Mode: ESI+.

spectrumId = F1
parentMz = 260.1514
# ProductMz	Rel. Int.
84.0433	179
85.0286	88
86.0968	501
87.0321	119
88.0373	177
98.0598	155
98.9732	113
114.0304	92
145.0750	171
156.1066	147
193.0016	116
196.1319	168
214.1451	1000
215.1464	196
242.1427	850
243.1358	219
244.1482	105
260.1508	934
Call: Ion C12H22NO5+, likely [M+H]+ of C12H21NO5; structure open. RT 70 s.

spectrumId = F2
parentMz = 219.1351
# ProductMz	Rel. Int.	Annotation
84.9602	100
86.0962	458	C5H12N+
118.9424	175
132.1021	1000	C6H14NO2+ (loss of C3H5NO2)
132.9557	90
147.0544	95
149.0143	127
154.1229	110
162.0769	120	C6H12NO4+ (loss of C3H7N)
173.1295	745	C8H17N2O2+ (loss of CH2O2)
175.1147	100
179.0023	95
179.0294	195
183.1032	142
193.0054	102
201.1278	152
209.0385	100
219.1340	803	C9H19N2O4+ precursor
Call: Ion C9H19N2O4+, likely [M+H]+ of C9H18N2O4; structure open. Class: Carboxylic acids and derivatives. RT 70 s.
Possible structures for C9H18N2O4 [M+H]+ (probability): Serylleucine, CC(C)CC(NC(=O)C(N)CO)C(=O)O (0.22) | Ser-Ile, CCC(C)C(NC(=O)C(N)CO)C(=O)O (0.11) | CC(C)CC(NC(=O)C(O)CN)C(=O)O (0.07) | none of these (0.60)

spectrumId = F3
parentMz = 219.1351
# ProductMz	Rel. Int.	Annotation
86.0961	414	C5H12N+
87.0282	81
105.0357	278
115.0687	129
132.0764	80
132.1021	1000	C6H14NO2+ (loss of C3H5NO2)
134.1099	87
143.9990	121
145.0759	167
146.9989	187
150.0164	86
172.1375	137
173.1292	646	C8H17N2O2+ (loss of CH2O2)
176.9860	86
192.1063	83
194.9978	80
197.0070	163
219.1350	742	C9H19N2O4+ precursor
Call: [M+H]+ of C9H18N2O4; a weak lead is Serylleucine, CC(C)CC(NC(=O)C(N)CO)C(=O)O or something close to it. Class: Carboxylic acids and derivatives. RT 70 s.
Possible structures for C9H18N2O4 [M+H]+ (probability): Serylleucine, CC(C)CC(NC(=O)C(N)CO)C(=O)O (0.22) | CC(C)CC(NC(=O)C(O)CN)C(=O)O (0.09) | Ser-Ile, CCC(C)C(NC(=O)C(N)CO)C(=O)O (0.07) | none of these (0.62)

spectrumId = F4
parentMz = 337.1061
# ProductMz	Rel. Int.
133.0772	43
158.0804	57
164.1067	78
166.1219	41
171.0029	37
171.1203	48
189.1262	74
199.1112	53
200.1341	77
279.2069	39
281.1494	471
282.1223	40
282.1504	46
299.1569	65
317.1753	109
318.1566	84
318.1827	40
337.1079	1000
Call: Composition C18H18NaO5+; not identified further. This ion alone may not settle the call. RT 71 s.

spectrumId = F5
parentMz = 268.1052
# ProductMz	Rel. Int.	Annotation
117.0595	46
120.0811	550	C8H10N+
135.0307	309	C5H3N4O+
152.0571	1000	C5H6N5O+
153.0438	53
153.0583	72
Call: Tentatively 2'-Deoxyguanosine, N=c1nc(O)c2ncn(C3CC(O)C(CO)O3)c2[nH]1 (C10H13N5O4, [M+H]+). Class: Purine nucleosides. RT 71 s.
Possible structures for C10H13N5O4 [M+H]+ (probability): 2'-Deoxyguanosine, N=c1nc(O)c2ncn(C3CC(O)C(CO)O3)c2[nH]1 (0.57) | Nc1nc(=O)c2ncn(C3OC(CO)CC3O)c2[nH]1 (0.04) | none of these (0.39)

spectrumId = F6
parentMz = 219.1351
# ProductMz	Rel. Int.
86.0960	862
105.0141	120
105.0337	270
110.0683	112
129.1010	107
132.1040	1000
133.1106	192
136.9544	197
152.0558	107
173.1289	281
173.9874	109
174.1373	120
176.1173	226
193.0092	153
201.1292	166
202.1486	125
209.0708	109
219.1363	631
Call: Composition C9H19N2O4+; not identified further. RT 71 s.

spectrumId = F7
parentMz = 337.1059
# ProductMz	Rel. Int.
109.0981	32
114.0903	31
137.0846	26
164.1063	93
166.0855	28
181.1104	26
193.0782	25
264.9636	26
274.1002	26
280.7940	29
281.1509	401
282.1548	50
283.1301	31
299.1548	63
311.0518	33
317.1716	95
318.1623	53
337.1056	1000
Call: Composition C18H18NaO5+; not identified further. This ion alone may not settle the call. RT 71 s.

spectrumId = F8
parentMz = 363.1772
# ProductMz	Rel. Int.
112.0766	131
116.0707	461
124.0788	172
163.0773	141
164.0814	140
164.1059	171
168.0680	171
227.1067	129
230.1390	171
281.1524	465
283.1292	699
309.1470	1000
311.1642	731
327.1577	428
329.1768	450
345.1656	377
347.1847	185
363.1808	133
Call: Mass differences fit H2O to 345.1656. Fragments with one fitting formula: 116.0707 C5H10NO2+, 112.0766 C6H10NO+. RT 72 s.

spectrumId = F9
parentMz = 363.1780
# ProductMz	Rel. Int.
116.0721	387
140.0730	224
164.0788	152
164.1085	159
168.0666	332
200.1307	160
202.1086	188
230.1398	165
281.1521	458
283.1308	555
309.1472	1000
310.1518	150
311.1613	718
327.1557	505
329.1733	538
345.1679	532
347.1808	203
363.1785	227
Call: Best ion formula, uncertain: C20H27O6+. RT 73 s.

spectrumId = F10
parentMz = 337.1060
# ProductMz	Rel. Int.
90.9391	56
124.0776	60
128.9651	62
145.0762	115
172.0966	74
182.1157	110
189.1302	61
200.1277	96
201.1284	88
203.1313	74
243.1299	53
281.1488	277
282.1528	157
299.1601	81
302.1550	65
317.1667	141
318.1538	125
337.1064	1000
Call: Composition C18H18NaO5+; not identified further. This ion alone may not settle the call. RT 73 s.

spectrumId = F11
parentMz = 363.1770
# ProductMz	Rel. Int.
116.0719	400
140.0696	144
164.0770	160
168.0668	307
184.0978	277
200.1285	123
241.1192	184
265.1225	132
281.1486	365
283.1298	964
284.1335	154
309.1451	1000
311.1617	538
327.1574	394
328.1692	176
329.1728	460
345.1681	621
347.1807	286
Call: Mass differences fit 3 H2O to 309.1451. Formula candidates: C15H27N2O8+ (86% of fragment height). The first would be C15H26N2O8 as [M+H]+. If C15H27N2O8+: assigned ions: 345.1681 C15H25N2O7+, 327.1574 C15H23N2O6+, 309.1451 C15H21N2O5+, 283.1298 C13H19N2O5+, 281.1486 C14H21N2O4+, 241.1192 C11H17N2O4+, 200.1285 C10H18NO3+, 184.0978 C9H14NO3+, 168.0668 C8H10NO3+, 116.0719 C5H10NO2+. RT 74 s.

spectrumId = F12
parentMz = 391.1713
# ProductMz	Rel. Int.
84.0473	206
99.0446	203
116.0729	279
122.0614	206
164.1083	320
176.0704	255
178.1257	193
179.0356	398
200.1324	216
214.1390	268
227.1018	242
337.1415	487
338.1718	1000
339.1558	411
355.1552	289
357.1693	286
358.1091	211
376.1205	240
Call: Fragments with one fitting formula: 164.1083 C10H14NO+, 122.0614 C7H8NO+. RT 74 s.

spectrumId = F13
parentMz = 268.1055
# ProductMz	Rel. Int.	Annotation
117.0537	107
120.0813	535	C8H10N+
135.0296	157	C5H3N4O+
152.0576	1000	C5H6N5O+
153.0621	73
Call: Tentatively 2'-Deoxyguanosine, N=c1nc(O)c2ncn(C3CC(O)C(CO)O3)c2[nH]1 (C10H13N5O4, [M+H]+). Class: Purine nucleosides. RT 75 s.
Possible structures for C10H13N5O4 [M+H]+ (probability): 2'-Deoxyguanosine, N=c1nc(O)c2ncn(C3CC(O)C(CO)O3)c2[nH]1 (0.58) | Nc1nc(=O)c2ncn(C3OC(CO)CC3O)c2[nH]1 (0.04) | none of these (0.38)

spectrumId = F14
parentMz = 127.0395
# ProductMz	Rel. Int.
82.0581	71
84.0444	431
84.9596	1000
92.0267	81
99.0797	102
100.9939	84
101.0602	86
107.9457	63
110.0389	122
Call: Best ion formula, uncertain: C6H7O3+. Some main peaks are unassigned, so the spectrum may be mixed. RT 75 s.

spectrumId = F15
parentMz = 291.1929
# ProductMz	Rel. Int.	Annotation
86.0967	144	C5H12N+
96.0445	48	C5H6NO+
132.1018	101	C6H14NO2+
144.1019	75	C7H14NO2+
164.1046	42
174.0402	73
178.1232	85	C11H16NO+
210.1125	82	C11H16NO3+ (loss of C2H11NO2)
212.1311	58
230.1395	194	C11H20NO4+ (loss of C2H7NO)
237.1606	1000	C13H21N2O2+ (loss of 3 H2O)
238.1620	140
248.1471	111
255.1749	51
258.1367	319
273.1823	116	C13H25N2O4+ (loss of H2O)
276.1462	959
291.1931	100	C13H27N2O5+ precursor
Call: Ion C13H27N2O5+, likely [M+H]+ of C13H26N2O5; structure open. A better scan would help confirm this. RT 76 s.

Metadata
Organism: Homo sapiens
MS platform: maXis
Study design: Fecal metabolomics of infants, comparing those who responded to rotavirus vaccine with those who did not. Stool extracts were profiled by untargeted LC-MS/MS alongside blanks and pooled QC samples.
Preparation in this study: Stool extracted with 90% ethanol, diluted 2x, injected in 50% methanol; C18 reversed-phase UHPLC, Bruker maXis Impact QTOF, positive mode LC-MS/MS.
Clinical group: rotavirus vaccine responder
Cesarean delivery: No
Material: stool
Extract: 90% ethanol
Treatment: antibiotic use: Never
Project: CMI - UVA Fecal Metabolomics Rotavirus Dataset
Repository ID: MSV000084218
